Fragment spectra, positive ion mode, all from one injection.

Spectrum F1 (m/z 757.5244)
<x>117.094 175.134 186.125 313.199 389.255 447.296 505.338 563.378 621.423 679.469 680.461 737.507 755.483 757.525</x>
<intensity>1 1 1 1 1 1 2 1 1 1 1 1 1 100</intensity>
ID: Best ion formula, uncertain: C42H75N2NaO6P+. Another ion of the same compound would help confirm this. Retention 9.4 min.

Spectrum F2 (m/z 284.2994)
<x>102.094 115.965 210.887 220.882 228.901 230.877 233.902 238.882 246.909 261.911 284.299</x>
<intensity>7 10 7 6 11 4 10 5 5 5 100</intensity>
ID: Likely inorganic or metal-containing ion. Estimated probability 0.80. Retention 8.5 min.

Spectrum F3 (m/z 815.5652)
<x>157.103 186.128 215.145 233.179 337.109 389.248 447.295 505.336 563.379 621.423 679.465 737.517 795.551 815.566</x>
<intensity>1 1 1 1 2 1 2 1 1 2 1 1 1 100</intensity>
<ann>"" "" "C15H19O+" "" "" "" "" "" "C31H57NaO5P+" "" "" "" "" "precursor"</ann>
ID: Best ion formula, uncertain: C46H81NaO8P+. Another ion of the same compound would help confirm this. Estimated probability 0.51. Retention 9.8 min.

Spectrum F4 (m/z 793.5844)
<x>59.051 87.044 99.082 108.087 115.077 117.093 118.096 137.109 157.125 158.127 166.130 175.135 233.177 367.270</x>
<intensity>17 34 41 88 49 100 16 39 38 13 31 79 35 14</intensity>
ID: Fragments with one fitting formula: 137.109 C8H13N2+, 117.093 C6H13O2+, 87.044 C4H7O2+, 59.051 C3H7O+. Retention 9.8 min.

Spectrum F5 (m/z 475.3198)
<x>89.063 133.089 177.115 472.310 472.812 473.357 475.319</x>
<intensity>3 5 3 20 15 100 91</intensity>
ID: Best ion formula, uncertain: C27H43N2O5+. The call may need more than this one scan. Much of the strong signal is not assigned to this ion. Retention 7.2 min.

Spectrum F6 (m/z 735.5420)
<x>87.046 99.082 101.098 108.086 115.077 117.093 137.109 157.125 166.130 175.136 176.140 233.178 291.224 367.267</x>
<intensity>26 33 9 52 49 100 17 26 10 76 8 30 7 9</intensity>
<ann>"" "C6H11O+" "C6H13O+" "" "C6H11O2+" "C6H13O2+" "" "" "" "" "" "" "" "C25H35O2+"</ann>
ID: Best ion formula, uncertain: C42H76N2O6P+. This scan alone may not settle the call. Estimated probability 0.82. Retention 9.4 min.

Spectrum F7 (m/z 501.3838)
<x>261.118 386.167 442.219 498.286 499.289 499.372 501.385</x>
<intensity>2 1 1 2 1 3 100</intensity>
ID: Best ion formula, uncertain: C32H51O4+. The selected precursor is its M+2 isotope peak. Retention 8.1 min.

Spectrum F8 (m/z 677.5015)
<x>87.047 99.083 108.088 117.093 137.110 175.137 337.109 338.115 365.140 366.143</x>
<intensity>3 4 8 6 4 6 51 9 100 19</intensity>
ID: Best ion formula, uncertain: C37H70N2NaO7+. This scan alone may not settle the call. Retention 9.0 min.

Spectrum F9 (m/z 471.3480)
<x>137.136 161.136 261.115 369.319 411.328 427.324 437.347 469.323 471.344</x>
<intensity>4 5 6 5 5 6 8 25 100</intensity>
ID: Best ion formula, uncertain: C30H47O4+. This scan alone may not settle the call. Retention 8.1 min.

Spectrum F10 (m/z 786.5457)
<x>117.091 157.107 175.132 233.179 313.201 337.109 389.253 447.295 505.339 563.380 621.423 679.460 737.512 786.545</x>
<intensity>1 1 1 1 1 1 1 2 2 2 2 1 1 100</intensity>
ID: Best ion formula, uncertain: C44H78NNaO7P+. Another ion of the same compound would help confirm this. Retention 9.6 min.

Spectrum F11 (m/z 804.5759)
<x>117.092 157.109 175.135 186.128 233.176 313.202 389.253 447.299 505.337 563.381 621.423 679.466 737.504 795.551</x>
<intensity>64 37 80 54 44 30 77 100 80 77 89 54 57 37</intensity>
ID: Unknown. Retention 9.8 min.

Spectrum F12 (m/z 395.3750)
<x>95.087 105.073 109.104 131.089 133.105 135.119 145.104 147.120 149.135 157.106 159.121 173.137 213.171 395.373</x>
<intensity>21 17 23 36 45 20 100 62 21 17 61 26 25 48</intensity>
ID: Fragments with one fitting formula: 135.119 C10H15+, 95.087 C7H11+. Retention 7.9 min.

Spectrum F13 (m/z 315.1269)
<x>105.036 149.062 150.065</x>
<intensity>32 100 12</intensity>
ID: Best ion formula, uncertain: C18H19O5+. Much of the strong signal is not assigned to this ion. Retention 8.6 min.

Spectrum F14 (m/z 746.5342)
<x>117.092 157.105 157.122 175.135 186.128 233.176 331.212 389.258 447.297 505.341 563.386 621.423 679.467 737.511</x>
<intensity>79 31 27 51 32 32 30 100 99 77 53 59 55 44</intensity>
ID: Unassigned. Retention 9.4 min.

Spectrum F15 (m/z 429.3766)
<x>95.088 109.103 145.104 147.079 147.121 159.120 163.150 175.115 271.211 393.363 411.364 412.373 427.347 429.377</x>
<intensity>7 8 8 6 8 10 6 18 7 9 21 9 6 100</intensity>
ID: The ion is C29H49O2+. This scan alone may not settle the call. Retention 9.4 min.

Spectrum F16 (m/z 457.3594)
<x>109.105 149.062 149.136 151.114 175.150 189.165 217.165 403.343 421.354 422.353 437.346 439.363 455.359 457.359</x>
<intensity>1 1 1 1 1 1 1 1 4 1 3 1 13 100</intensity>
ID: Best ion formula, uncertain: C30H47O3+. The selected precursor is its M+2 isotope peak. Retention 8.1 min.

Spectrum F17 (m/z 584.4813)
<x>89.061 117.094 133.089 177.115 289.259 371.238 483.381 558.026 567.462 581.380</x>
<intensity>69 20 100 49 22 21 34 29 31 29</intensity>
<ann>"C4H9O2+" "" "" "" "" "" "" "" "" ""</ann>
ID: Best ion formula, uncertain: C30H66NO9+. This scan alone may not settle the call. Estimated probability 0.69. Retention 8.1 min.

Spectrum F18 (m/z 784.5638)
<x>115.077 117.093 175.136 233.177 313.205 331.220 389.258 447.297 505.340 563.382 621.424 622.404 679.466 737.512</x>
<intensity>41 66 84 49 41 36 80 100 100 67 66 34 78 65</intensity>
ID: Best ion formula, uncertain: C44H83NO6PS+. This scan alone may not settle the call. Retention 9.6 min.

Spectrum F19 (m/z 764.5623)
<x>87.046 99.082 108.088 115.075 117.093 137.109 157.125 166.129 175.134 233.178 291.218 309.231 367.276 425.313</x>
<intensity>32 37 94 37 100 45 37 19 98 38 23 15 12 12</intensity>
<ann>"" "C6H11O+" "" "C6H11O2+" "C6H13O2+" "" "" "" "C9H19O3+" "" "" "" "" ""</ann>
ID: Probably PC O-36:6, C44H78NO7P, as [M+H]+. This scan alone may not settle the call. Estimated probability 0.70. Retention 9.6 min.

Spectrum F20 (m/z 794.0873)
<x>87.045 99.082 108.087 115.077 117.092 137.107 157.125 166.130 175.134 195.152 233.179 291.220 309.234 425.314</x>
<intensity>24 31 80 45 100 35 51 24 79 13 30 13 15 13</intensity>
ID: Fragments with one fitting formula: 99.082 C6H11O+, 87.045 C4H7O2+. Retention 9.8 min.

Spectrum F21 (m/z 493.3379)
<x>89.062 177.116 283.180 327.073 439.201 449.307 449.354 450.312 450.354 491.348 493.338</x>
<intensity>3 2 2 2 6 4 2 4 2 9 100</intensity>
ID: Best ion formula, uncertain: C29H46N2NaO3+. Another ion of the same compound would help confirm this. Retention 8.0 min.

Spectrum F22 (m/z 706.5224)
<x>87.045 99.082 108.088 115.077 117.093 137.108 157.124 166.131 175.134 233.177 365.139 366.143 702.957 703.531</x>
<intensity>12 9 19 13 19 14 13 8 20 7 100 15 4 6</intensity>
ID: Fragments with one fitting formula: 137.108 C8H13N2+, 117.093 C6H13O2+, 115.077 C6H11O2+, 87.045 C4H7O2+. Retention 9.2 min.

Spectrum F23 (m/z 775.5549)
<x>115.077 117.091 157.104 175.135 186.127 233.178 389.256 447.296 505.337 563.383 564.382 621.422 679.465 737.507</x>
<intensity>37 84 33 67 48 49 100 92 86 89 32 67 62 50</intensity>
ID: Fragments with one fitting formula: 115.077 C6H11O2+. Retention 9.6 min.

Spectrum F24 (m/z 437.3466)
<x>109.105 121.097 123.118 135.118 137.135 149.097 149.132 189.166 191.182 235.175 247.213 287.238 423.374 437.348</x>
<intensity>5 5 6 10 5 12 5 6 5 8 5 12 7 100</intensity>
<ann>"" "" "C9H15+" "C10H15+" "" "C10H13O+" "C11H17+" "C14H21+" "C14H23+" "" "" "C20H31O+ (loss of C10H14O)" "" ""</ann>
ID: Best ion formula, uncertain: C30H45O2+. This scan alone may not settle the call. Estimated probability 0.90. Retention 8.9 min.

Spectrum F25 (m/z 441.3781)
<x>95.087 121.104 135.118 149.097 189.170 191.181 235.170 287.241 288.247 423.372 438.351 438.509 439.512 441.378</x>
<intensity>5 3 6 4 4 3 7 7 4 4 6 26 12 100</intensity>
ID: The ion is C30H49O2+. This scan alone may not settle the call. Retention 8.9 min.

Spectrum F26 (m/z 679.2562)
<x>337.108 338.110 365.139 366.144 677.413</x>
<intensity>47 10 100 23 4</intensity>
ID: Ranked ion formulas (unconfirmed): C33H43O15+ (score 0.19, explains 88%); C31H44NaO15+ (score 0.09, explains 88%); C40H39O10+ (score 0.09, explains 88%). Retention 9.8 min.

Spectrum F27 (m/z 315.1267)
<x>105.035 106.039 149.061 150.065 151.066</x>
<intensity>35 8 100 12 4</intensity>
<ann>"C7H5O+" "" "C9H9O2+ (loss of C9H10O3)" "" ""</ann>
ID: [M+H]+ of C18H18O5; probably Diethylene glycol dibenzoate, O=C(OCCOCCOC(=O)c1ccccc1)c1ccccc1 or a near isomer. Estimated probability 0.89. Retention 9.9 min.
Chance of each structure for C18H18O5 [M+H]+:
- Diethylene glycol dibenzoate, O=C(OCCOCCOC(=O)c1ccccc1)c1ccccc1 0.45
- something else 0.55

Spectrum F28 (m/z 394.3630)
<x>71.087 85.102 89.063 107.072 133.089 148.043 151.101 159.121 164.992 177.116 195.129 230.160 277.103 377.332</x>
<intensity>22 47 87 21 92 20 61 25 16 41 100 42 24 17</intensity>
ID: Fragments with one fitting formula: 85.102 C6H13+, 71.087 C5H11+. Retention 7.5 min.

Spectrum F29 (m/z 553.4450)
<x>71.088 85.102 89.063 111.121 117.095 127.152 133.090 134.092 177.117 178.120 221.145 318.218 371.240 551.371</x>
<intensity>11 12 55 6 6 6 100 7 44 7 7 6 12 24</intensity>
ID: Best ion formula, uncertain: C28H61N2O8+. Another ion of the same compound would help confirm this. Much of the strong signal is not assigned to this ion. Retention 7.3 min.

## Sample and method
Species: Homo sapiens
Acquired on: maXis
Study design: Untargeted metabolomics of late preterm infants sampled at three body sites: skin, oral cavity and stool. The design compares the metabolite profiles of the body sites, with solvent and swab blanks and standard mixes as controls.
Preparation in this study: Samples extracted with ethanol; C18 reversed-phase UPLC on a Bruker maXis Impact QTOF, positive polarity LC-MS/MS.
Method: C18 RP-UPLC maXis Impact positive mode
Material: skin swab
Clinical group: healthy late preterm infant
Keywords: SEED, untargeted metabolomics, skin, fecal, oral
